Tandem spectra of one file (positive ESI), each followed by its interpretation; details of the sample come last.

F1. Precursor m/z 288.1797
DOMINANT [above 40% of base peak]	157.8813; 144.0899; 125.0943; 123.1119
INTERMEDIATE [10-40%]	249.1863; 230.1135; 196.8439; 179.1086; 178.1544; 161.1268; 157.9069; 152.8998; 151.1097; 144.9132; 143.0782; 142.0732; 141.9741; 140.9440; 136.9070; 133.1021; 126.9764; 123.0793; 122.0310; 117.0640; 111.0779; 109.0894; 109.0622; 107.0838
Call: Not annotated. RT 14.2 min.

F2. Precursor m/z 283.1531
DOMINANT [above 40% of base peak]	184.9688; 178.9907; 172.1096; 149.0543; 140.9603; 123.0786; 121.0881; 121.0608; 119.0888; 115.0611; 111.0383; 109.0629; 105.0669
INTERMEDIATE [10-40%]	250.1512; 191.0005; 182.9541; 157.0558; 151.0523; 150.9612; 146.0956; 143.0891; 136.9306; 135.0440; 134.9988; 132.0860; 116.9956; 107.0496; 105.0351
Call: Tentative composition C15H23O5+. Much of the strong signal is not assigned to this ion. RT 14.2 min.

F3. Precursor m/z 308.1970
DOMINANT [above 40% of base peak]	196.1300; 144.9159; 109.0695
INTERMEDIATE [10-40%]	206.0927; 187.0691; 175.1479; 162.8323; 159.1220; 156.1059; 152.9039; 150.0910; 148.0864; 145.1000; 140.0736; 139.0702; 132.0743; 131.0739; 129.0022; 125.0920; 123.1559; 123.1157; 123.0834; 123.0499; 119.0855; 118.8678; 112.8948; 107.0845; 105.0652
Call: By mass alone: 148.0864 C8H10N3+, 145.1000 C11H13+, 123.1157 C9H15+, 119.0855 C9H11+, 107.0845 C8H11+, 105.0652 C3H9N2O2+. RT 14.2 min.

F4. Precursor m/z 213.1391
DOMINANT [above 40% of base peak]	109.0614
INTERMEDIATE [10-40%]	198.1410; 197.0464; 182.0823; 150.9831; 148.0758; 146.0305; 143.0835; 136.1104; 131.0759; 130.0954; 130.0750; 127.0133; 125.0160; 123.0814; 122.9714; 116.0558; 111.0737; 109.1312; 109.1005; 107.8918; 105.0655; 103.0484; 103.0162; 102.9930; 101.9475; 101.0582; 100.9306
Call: By mass alone: 109.1005 C8H13+. RT 14.3 min.

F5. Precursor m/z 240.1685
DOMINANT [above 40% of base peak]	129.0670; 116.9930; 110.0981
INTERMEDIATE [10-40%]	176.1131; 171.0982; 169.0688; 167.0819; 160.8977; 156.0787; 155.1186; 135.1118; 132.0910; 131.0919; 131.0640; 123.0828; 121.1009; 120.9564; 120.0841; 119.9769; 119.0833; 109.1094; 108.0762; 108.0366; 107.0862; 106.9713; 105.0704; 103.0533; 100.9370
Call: By mass alone: 135.1118 C5H15N2O2+, 121.1009 C9H13+. RT 14.3 min.

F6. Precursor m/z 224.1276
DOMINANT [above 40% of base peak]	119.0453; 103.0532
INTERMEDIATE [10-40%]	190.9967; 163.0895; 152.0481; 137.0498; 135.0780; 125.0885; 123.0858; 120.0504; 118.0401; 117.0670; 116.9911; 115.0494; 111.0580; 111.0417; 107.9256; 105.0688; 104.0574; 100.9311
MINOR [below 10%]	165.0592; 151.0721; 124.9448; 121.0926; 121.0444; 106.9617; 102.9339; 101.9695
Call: Tentative composition C12H18NO3+. Much of the strong signal is not assigned to this ion. RT 14.3 min.

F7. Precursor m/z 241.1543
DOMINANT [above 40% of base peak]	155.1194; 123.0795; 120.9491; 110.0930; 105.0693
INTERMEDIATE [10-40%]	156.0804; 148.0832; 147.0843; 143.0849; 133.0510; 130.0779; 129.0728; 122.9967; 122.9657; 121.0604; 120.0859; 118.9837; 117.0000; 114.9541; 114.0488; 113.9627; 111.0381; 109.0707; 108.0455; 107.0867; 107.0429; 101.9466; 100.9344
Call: Tentative composition C12H21N2O3+. Much of the strong signal is not assigned to this ion. RT 14.4 min.

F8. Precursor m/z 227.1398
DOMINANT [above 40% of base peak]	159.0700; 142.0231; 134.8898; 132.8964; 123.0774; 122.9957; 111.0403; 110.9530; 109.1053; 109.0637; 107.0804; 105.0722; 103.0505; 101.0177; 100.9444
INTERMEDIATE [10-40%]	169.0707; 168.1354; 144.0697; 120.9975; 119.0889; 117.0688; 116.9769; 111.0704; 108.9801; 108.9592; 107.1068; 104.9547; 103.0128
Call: By mass alone: 117.0688 C9H9+, 107.0804 C3H11N2O2+. RT 14.4 min.

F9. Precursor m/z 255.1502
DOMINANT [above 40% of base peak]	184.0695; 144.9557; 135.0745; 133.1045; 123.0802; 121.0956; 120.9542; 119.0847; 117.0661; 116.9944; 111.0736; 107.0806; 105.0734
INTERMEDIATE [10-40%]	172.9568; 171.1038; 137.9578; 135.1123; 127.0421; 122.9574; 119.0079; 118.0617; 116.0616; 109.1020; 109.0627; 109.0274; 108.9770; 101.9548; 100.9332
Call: By mass alone: 119.0847 C9H11+. RT 14.5 min.

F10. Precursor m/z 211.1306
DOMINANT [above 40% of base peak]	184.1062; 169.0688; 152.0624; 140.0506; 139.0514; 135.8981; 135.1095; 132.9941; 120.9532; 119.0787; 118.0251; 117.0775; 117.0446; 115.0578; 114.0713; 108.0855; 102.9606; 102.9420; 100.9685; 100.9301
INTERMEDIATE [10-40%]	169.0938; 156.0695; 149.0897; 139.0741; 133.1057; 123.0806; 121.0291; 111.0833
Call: No annotation. RT 14.5 min.

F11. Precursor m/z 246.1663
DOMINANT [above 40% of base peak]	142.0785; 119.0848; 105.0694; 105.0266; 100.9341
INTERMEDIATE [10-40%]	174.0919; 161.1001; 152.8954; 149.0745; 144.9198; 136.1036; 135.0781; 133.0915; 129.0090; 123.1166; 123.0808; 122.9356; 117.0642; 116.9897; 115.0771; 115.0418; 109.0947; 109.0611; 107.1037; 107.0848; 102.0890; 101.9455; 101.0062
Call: Not annotated. RT 14.5 min.

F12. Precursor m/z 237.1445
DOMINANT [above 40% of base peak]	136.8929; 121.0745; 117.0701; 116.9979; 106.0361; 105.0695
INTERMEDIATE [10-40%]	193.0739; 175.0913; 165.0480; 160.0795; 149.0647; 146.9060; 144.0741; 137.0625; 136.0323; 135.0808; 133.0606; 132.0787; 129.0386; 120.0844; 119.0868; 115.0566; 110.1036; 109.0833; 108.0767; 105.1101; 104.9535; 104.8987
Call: No confident match or formula. RT 14.6 min.

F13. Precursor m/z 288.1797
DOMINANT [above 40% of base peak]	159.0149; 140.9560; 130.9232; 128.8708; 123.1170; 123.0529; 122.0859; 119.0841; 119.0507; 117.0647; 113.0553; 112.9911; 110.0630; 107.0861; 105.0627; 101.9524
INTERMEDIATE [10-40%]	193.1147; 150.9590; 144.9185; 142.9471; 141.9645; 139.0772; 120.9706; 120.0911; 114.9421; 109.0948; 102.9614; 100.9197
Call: Tentative composition C14H26NO5+. Much of the strong signal is not assigned to this ion. RT 14.6 min.

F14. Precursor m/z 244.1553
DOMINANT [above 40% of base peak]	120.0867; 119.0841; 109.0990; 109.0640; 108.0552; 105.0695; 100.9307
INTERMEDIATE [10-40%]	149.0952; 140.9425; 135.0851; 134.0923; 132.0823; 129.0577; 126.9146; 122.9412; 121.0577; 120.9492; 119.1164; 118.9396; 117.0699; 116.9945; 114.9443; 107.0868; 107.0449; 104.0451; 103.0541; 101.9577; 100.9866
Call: By mass alone: 108.0552 C5H6N3+. RT 14.6 min.

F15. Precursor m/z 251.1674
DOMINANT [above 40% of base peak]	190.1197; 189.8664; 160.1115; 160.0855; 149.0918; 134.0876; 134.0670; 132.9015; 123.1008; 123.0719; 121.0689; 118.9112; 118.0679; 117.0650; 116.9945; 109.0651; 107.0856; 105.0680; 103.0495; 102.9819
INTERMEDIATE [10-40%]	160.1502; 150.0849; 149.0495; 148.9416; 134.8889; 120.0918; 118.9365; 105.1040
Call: Not annotated. RT 14.6 min.

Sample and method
Listed for the study as a whole: rat, mouse
Acquired on: 6530 QTOF/MS
Preparation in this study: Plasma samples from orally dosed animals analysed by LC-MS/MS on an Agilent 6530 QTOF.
Material: plasma
Study: sildenafil oral dosing in vivo data at rat, mouse
